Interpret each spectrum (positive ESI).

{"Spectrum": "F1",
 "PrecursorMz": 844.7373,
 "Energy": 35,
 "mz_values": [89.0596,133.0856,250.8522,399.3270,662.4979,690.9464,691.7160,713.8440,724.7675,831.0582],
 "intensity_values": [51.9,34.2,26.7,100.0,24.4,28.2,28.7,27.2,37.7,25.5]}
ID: Ion formula probably C53H98NO6+. This scan alone may not settle the call. Retention time: 665 s.

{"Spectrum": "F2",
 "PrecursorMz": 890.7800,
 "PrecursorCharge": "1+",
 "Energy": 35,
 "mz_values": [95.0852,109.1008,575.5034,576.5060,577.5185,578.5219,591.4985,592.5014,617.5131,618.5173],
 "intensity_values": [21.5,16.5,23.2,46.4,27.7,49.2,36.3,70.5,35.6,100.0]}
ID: Ion formula C55H104NO7+; adduct and structure open. This scan alone may not settle the call. Retention time: 666 s.

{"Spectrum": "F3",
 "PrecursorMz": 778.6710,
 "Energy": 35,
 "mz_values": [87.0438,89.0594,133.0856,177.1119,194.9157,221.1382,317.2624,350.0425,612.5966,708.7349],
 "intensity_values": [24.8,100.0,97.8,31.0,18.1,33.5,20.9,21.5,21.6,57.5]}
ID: Fragments with one fitting formula: 89.0594 C4H9O2+, 87.0438 C4H7O2+. Commonly read as 89.0594 (polyethylene glycol unit), though other structures fit. No formula scored well. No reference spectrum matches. The spectrum may be mixed. Retention time: 666 s.

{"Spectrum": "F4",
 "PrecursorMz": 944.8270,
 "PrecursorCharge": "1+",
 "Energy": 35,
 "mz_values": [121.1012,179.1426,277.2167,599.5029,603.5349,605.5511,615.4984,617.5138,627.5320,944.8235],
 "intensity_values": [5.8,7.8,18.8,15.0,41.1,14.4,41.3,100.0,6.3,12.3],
 "label": ["C9H13+","C12H19O+","C18H29O2+","C39H67O4+","C39H71O4+","C39H73O4+","C39H67O5+","C39H69O5+","C41H71O4+","C59H110NO7+ (precursor)"]}
ID: Ion formula probably C59H110NO7+. Retention time: 666 s.

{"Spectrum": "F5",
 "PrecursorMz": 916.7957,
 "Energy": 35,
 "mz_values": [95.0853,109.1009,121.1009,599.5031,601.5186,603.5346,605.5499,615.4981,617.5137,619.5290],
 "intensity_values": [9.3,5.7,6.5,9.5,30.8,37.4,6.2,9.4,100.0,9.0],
 "label": ["C7H11+","C8H13+","C9H13+","C39H67O4+","C39H69O4+","C39H71O4+","C39H73O4+","C39H67O5+","C39H69O5+","C39H71O5+"]}
ID: Ion formula probably C57H106NO7+. Retention time: 666 s.

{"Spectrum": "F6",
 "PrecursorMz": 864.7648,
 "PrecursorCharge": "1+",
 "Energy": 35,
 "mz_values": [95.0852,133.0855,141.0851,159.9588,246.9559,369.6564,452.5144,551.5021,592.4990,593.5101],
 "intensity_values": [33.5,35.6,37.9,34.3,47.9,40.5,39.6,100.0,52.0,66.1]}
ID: Ion formula C53H102NO7+; adduct and structure open. This scan alone may not settle the call. Retention time: 666 s.

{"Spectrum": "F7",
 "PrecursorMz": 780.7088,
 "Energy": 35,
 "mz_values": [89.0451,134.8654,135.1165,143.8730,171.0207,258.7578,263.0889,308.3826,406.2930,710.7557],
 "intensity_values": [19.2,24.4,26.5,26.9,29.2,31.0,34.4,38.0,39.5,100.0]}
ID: Ion formula probably C48H94NO6+. Retention time: 667 s.

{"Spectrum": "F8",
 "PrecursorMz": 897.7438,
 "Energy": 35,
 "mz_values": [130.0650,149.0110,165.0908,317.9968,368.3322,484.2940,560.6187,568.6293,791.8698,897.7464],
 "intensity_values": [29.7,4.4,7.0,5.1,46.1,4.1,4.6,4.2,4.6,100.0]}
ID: Ion formula probably C55H100NaO7+. The selected precursor is its M+2 isotope peak. Retention time: 667 s.

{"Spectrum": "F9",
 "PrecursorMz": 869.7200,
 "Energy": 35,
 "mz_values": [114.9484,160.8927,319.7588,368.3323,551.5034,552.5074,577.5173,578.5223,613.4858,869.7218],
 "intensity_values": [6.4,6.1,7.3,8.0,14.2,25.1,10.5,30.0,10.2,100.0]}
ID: Ion formula C53H98NaO7+; adduct and structure open. This scan alone may not settle the call. Retention time: 667 s.

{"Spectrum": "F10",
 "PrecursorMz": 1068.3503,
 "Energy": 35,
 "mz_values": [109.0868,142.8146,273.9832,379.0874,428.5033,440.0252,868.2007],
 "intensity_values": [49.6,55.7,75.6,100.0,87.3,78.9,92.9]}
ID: Reads as siloxane background ion. This scan alone may not settle the call. Retention time: 667 s.

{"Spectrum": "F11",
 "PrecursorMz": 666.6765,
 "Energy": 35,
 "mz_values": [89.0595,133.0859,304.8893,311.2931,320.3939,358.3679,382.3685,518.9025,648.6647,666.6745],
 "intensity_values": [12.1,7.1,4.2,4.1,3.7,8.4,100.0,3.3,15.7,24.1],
 "label": ["","","","C20H39O2+","","C22H48NO2+","C24H48NO2+","","C43H86NO2+ (H2O lost)","C43H88NO3+ (precursor)"]}
ID: Ion C43H88NO3+, likely [M+H]+ of C43H87NO3; structure open. Class: Sphingolipids. This scan alone may not settle the call. Retention time: 667 s.

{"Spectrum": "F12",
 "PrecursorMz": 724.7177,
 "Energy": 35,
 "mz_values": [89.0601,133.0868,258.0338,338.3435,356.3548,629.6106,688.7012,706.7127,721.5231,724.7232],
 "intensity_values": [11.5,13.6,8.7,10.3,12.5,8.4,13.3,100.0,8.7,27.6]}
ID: Ion formula probably C46H94NO4+. This scan alone may not settle the call. Retention time: 667 s.

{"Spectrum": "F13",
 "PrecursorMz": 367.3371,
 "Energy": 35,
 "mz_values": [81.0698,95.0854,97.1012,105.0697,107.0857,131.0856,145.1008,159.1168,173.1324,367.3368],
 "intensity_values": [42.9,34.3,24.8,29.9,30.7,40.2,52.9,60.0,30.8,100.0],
 "label": ["C6H9+","C7H11+","C7H13+","C8H9+","C8H11+","C10H11+","C11H13+","C12H15+","C13H17+","C27H43+ (precursor)"]}
ID: Ion formula probably C27H43+. This scan alone may not settle the call. The spectrum may be mixed. Retention time: 668 s.

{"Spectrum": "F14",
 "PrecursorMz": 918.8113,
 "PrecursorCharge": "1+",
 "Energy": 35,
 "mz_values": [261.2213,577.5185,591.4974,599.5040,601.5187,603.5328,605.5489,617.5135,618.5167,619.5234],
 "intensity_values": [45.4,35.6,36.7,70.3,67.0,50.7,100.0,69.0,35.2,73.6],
 "label": ["C18H29O+","C37H69O4+","C37H67O5+","","C39H69O4+","C39H71O4+","C39H73O4+","C39H69O5+","",""]}
ID: Ion formula probably C57H108NO7+. Retention time: 668 s.

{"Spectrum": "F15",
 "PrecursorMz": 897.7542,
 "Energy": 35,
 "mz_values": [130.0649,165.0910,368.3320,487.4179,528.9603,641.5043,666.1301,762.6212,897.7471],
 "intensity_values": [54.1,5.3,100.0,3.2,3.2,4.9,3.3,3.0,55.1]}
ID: Ion formula probably C55H102NaO7+. This scan alone may not settle the call. Retention time: 668 s.

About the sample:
Species: Homo sapiens
MS platform: Obitrap ID-X Tribrid
Run details: time: 834 days post-mortem; clinical group: deceased body donor; method: reversed-phase C18, positive ESI, lipidomics; decomposition stage: Skeletonised; material: tibial bone
Dataset: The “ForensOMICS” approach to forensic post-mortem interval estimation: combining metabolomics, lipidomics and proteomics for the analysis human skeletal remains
